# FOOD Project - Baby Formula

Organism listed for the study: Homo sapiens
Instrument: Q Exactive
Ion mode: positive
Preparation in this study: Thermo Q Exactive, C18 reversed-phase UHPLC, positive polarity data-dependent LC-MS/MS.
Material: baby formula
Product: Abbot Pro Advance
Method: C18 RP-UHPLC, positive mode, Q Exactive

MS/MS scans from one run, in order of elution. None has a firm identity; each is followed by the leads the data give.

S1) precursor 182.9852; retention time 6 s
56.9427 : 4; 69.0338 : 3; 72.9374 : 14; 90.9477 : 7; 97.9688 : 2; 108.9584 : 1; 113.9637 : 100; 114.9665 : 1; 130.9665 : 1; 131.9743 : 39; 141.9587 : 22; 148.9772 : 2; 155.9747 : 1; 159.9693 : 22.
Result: Reads as inorganic or metal-containing ion.

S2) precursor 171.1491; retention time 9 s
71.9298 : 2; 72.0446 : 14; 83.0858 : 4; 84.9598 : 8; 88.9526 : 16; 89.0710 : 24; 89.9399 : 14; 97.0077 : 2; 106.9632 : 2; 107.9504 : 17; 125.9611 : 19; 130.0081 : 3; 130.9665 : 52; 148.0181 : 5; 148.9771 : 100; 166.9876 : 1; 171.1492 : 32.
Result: Tentative composition C9H19N2O+. Some main peaks are unassigned, so the spectrum may be mixed.

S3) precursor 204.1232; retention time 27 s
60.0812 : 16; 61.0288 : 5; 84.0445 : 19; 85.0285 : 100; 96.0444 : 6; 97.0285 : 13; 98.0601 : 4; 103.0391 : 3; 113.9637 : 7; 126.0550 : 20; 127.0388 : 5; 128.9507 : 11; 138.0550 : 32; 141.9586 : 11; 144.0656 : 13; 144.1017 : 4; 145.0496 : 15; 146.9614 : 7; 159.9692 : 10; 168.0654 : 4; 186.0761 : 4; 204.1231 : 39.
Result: Neutral losses: C3H9N to 145.0496. Tentatively Acetylcarnitine, CC(=O)OC(CC(=O)O)C[N+](C)(C)C or a related isomer (C9H18NO4, [M]+).
Candidates for C9H18NO4 [M+H]+, with the chance of each: Acetylcarnitine, CC(=O)OC(CC(=O)O)C[N+](C)(C)C: 0.30; none of these: 0.70

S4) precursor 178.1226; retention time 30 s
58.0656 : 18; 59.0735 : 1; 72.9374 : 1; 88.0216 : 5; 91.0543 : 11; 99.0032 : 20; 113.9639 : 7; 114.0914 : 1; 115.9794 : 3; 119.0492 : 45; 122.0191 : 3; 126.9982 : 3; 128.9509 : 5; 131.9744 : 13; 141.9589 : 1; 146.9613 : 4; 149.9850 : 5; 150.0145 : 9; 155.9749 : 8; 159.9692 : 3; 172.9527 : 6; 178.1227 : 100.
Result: Neutral losses: C3H9N to 119.0492. The ion is C11H16NO+.

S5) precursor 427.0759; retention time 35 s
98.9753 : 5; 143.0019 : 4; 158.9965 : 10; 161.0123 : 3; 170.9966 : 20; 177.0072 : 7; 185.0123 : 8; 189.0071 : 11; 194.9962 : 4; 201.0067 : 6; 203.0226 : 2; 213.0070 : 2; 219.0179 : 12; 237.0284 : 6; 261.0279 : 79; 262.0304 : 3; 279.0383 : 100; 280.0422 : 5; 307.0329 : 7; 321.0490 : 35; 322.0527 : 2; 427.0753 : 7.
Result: Formula candidates: C16H21NaO10P+ 0.25; C11H25O13P2+ 0.17. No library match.

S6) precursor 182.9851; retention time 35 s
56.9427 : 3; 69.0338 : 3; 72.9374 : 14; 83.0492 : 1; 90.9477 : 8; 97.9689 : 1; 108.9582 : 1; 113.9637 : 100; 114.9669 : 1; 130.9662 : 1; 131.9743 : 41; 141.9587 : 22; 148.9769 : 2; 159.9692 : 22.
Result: Reads as inorganic or metal-containing ion.

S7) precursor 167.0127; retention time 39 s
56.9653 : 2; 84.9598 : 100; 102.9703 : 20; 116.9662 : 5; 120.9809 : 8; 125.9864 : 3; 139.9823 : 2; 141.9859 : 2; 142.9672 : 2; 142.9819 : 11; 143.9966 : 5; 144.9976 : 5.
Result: Reads as inorganic or metal-containing ion.

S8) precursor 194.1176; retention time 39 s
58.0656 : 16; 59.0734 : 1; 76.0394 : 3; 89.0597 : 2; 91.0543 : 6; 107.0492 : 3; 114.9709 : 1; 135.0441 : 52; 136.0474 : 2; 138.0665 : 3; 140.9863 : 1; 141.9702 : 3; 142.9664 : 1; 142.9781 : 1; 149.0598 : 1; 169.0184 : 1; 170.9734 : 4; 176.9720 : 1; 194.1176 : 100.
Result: Neutral losses: C3H9N to 135.0441. [M]+ of C11H16NO2; best candidate, uncertain: (4-carboxyphenyl)methyl-trimethylazanium, C[N+](C)(C)Cc1ccc(C(=O)O)cc1.
Candidates for C11H16NO2 [M]+, with the chance of each: (4-carboxyphenyl)methyl-trimethylazanium, C[N+](C)(C)Cc1ccc(C(=O)O)cc1: 0.55; (3-carboxyphenyl)methyl-trimethylazanium, C[N+](C)(C)Cc1cccc(C(=O)O)c1: 0.06; none of these: 0.39

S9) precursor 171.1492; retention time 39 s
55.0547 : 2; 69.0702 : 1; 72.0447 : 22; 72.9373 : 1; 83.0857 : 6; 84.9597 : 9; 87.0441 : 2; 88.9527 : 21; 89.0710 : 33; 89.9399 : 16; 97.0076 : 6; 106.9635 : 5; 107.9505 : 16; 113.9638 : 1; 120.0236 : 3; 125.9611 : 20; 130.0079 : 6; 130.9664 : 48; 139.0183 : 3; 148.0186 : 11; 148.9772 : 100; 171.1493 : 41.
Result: Tentative composition C9H19N2O+. Some main peaks are unassigned, so the spectrum may be mixed.

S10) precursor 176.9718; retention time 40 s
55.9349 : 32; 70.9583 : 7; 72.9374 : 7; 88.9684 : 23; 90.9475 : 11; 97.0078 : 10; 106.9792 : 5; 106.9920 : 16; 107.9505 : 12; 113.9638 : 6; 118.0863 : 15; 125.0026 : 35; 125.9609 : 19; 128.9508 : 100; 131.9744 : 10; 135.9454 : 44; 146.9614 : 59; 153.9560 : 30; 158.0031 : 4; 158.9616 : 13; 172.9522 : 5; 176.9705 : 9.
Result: Reads as inorganic or metal-containing ion.

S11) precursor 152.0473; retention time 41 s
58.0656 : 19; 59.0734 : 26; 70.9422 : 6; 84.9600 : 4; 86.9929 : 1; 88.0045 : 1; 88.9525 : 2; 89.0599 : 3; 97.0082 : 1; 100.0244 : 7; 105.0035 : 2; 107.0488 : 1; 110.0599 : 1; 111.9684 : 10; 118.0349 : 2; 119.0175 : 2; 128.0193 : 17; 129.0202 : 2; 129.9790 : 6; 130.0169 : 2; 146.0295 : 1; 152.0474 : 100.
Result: Fragments with one fitting formula: 89.0599 C4H9O2+, 58.0656 C3H8N+. Formula: undetermined. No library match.

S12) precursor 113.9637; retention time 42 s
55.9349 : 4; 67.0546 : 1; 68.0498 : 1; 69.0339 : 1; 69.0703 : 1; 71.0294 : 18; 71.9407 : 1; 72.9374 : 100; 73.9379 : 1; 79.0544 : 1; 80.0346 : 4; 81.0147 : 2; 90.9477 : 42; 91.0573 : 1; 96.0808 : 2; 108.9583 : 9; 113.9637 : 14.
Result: Likely iron adduct ion: FeC2H4NO+.

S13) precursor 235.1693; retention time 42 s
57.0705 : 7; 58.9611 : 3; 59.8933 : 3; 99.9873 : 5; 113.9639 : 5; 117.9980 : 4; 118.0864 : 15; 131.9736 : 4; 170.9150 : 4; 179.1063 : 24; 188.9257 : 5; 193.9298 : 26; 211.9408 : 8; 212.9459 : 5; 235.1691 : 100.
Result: Neutral losses: C4H8 to 179.1063. Tentative composition C15H23O2+.

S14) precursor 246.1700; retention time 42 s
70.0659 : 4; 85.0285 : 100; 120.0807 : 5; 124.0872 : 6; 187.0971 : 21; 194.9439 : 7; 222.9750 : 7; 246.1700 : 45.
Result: Neutral losses: C3H9N to 187.0971. Tentative composition C12H24NO4+.

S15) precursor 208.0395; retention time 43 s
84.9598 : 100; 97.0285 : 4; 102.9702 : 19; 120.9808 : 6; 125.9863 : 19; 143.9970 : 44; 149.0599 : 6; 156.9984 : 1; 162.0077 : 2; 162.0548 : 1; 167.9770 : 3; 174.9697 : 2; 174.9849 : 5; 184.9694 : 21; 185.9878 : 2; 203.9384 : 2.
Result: Likely calcium adduct ion: CaC7H10N3O2+.

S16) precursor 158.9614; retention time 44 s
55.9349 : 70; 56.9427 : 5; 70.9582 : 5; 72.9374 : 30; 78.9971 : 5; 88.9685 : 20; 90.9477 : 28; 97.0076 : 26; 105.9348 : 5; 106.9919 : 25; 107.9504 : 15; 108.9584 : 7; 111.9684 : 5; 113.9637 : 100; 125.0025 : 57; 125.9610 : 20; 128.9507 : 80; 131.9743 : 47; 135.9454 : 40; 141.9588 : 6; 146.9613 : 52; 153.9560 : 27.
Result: Reads as inorganic or metal-containing ion.

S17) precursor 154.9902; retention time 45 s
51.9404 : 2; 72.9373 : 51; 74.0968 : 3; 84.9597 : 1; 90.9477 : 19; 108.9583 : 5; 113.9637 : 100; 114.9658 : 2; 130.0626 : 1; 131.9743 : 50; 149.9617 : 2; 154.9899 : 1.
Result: Reads as inorganic or metal-containing ion.

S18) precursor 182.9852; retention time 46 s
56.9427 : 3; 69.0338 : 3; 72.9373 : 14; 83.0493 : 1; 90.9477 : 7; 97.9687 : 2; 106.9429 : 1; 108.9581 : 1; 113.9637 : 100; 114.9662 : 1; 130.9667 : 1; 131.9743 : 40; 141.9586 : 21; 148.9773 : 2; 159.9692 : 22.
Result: Reads as inorganic or metal-containing ion.

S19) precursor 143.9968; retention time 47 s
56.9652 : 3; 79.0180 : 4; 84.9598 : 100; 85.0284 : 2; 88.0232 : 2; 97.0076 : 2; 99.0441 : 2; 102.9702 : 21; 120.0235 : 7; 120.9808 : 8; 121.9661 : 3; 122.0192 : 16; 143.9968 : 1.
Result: Reads as inorganic or metal-containing ion.

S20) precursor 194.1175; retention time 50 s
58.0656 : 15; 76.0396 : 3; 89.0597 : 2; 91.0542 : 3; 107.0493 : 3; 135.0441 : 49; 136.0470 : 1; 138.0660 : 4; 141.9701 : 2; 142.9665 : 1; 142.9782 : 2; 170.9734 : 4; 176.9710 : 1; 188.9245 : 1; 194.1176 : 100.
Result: Neutral losses: C3H9N to 135.0441. [M]+ of C11H16NO2; best candidate, uncertain: (4-carboxyphenyl)methyl-trimethylazanium, C[N+](C)(C)Cc1ccc(C(=O)O)cc1.
Candidates for C11H16NO2 [M]+, with the chance of each: (4-carboxyphenyl)methyl-trimethylazanium, C[N+](C)(C)Cc1ccc(C(=O)O)cc1: 0.56; (3-carboxyphenyl)methyl-trimethylazanium, C[N+](C)(C)Cc1cccc(C(=O)O)c1: 0.06; none of these: 0.38

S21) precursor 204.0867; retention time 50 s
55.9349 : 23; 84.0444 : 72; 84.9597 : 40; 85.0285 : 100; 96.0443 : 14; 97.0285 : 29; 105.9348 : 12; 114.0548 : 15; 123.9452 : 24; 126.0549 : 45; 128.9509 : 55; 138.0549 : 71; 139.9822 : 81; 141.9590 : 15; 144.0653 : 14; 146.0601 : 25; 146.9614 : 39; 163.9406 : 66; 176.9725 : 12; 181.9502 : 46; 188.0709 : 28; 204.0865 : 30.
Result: Neutral losses: C2H4O2 to 144.0653. The ion is C8H14NO5+. Some main peaks are unassigned, so the spectrum may be mixed.

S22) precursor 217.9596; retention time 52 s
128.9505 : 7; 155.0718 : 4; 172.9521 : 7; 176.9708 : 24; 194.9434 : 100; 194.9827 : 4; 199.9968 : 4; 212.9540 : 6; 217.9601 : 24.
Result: Reads as inorganic or metal-containing ion.
